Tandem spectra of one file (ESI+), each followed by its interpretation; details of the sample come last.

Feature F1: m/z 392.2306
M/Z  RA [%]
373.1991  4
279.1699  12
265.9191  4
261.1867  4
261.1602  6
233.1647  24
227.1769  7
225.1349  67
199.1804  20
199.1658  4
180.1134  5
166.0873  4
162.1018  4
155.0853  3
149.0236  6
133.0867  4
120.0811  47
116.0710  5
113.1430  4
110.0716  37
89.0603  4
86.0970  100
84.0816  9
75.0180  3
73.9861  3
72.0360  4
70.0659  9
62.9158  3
Small ions: 120.0811 C8H10N+, 116.0710 C5H10NO2+, 110.0716 C5H8N3+, 86.0970 C5H12N+. Retention time: 199 s.

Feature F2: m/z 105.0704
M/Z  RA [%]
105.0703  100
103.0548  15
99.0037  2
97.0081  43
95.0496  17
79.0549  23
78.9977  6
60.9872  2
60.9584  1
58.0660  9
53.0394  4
Composition C8H9+; not identified further. Retention time: 237 s.

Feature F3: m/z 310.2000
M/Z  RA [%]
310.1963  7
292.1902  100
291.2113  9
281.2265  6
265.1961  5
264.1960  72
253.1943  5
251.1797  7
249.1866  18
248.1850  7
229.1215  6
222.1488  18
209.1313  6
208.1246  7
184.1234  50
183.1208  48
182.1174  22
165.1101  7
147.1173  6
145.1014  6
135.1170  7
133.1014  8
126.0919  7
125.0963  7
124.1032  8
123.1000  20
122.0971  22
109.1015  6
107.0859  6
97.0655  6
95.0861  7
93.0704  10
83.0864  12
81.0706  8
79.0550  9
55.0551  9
Mass differences fit H2O to 292.1902, CH2O2 to 264.1960. Small ions: 147.1173 C11H15+, 145.1014 C11H13+, 135.1170 C10H15+, 133.1014 C10H13+, 126.0919 C7H12NO+, 125.0963 C8H13O+, 122.0971 C8H12N+, 109.1015 C8H13+, 107.0859 C8H11+, 95.0861 C7H11+, 93.0704 C7H9+. Retention time: 247 s.

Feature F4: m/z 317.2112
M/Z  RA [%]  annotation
317.2114  100  C20H29O3+ (precursor)
299.2009  38  C20H27O2+ (H2O lost)
298.2751  11
277.1395  9
271.2819  25
271.2059  33  C19H27O+ (CH2O2 lost)
270.2788  52
253.2717  21
253.1948  26  C19H25+ (CH2O2 + H2O lost)
252.2686  82
243.2105  8  C18H27+ (C2H2O3 lost)
215.1792  9  C16H23+ (C4H6O3 lost)
215.1432  11  C15H19O+ (C5H10O2 lost)
211.1488  11  C16H19+ (C4H10O3 lost)
203.1435  9  C14H19O+ (C6H10O2 lost)
193.1223  27  C12H17O2+ (C8H12O lost)
173.1332  10  C13H17+ (C7H12O3 lost)
171.1176  10  C13H15+ (C7H14O3 lost)
159.1171  14  C12H15+ (C8H14O3 lost)
149.0963  15  C10H13O+ (C10H16O2 lost)
147.1169  28  C11H15+ (C9H14O3 lost)
145.1015  16  C11H13+ (C9H16O3 lost)
135.1169  8  C10H15+ (C10H14O3 lost)
133.1013  11  C10H13+ (C10H16O3 lost)
123.1171  10  C9H15+ (C11H14O3 lost)
123.0809  10  C8H11O+ (C12H18O2 lost)
121.1010  7  C9H13+ (C11H16O3 lost)
119.0854  10  C9H11+ (C11H18O3 lost)
109.1016  17  C8H13+
107.0858  21  C8H11+
105.0704  9  C8H9+
95.0862  16  C7H11+
83.0863  12  C6H11+
81.0706  27  C6H9+
69.0706  11  C5H9+
67.0549  13  C5H7+
Composition C20H29O3+; not identified further. Retention time: 287 s.
Structure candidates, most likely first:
- CC(C)(O)c1ccc2c(c1)CCC1C(C)(C(=O)O)CCCC21C as [M+H]+ (0.09)
- 12-hydroxy-kaura-9(11),16-dien-18-oic acid, C=C1CC23CCC4C(C)(C(=O)O)CCCC4(C)C2=CC(O)C1C3 as [M+H]+ (0.06)
- CC(C)C1(O)C=C2C(=O)CC3C(C)(C(=O)O)CCCC3(C)C2CC1 as [M+H-H2O]+ (0.05)
- CC(C)c1ccc2c(c1)C(O)CC1C(C)(C(=O)O)CCCC21C as [M+H]+ (0.03)
- other (0.77)

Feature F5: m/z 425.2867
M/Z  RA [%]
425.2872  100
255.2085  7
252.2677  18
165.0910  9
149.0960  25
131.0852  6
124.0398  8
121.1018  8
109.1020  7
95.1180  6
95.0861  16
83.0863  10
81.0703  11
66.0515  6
Small ions: 149.0960 C10H13O+, 131.0852 C10H11+, 124.0398 C6H6NO2+, 121.1018 C9H13+, 95.0861 C7H11+, 81.0703 C6H9+. Retention time: 365 s.

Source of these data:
Sample origin: Rattus norvegicus
Acquired on: Q Exactive
This injection: method: C18 reverse phase, positive mode, Q Exactive; strain: Sprague Dawley; time: time point 2; latitude and longitude as deposited: 42.06 N, 87.67 W; extract: methanol-water methanol-water (1:1); material: feces; treatment: prebiotic diet (GOS and polydextrose)
Dataset: ONR Primary - Stool and Plasma
